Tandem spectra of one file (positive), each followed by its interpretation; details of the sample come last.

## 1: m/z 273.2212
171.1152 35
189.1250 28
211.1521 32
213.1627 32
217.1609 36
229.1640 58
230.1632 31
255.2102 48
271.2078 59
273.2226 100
The ion is C19H29O+. Some main peaks are unassigned, so the spectrum may be mixed. tR 7.9 min.

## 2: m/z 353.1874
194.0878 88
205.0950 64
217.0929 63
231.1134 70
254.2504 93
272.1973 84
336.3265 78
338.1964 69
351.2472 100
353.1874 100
Ion formula probably C24H26NaO+. This ion alone may not settle the call. Some main peaks are unassigned, so the spectrum may be mixed. tR 7.7 min.

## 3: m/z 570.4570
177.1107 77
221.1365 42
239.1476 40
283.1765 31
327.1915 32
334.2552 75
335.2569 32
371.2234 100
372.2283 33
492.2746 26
Ion formula probably C29H64NO9+. tR 7.6 min.

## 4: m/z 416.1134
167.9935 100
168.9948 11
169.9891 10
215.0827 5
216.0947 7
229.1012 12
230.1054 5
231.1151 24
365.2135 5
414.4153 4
No confident formula. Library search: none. tR 7.8 min.

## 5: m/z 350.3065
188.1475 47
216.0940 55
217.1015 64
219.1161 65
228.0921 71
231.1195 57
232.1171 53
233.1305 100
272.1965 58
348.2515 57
Ion formula probably C22H40NO2+. A better scan would help confirm this. Some main peaks are unassigned, so the spectrum may be mixed. tR 7.7 min.

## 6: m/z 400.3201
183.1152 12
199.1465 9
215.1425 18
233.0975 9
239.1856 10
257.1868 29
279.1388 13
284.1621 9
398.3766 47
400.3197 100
Ion formula probably C26H42NO2+. A better scan would help confirm this. tR 7.9 min.

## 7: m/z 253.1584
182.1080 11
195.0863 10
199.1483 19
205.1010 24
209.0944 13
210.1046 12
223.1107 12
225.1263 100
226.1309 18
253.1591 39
Likely formula C18H20O ([M+H]+, ion C18H21O+). tR 7.7 min.
Assigned peaks: m/z 182.1080 C14H14+•; m/z 199.1483 C15H19+; m/z 205.1010 C16H13+; m/z 210.1046 C15H14O+•; m/z 223.1107 C16H15O+; m/z 225.1263 C16H17O+; m/z 253.1591 precursor

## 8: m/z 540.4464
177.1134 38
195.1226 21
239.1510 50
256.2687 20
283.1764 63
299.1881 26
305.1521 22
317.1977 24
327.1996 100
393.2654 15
Ion formula probably C28H62NO8+. tR 8.0 min.

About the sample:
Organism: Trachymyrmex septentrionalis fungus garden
Instrument: maXis
Method: C18 reversed phase, ESI, maXis Q-TOF
Material: fungus garden
Extract: dichloromethane/methanol
Project: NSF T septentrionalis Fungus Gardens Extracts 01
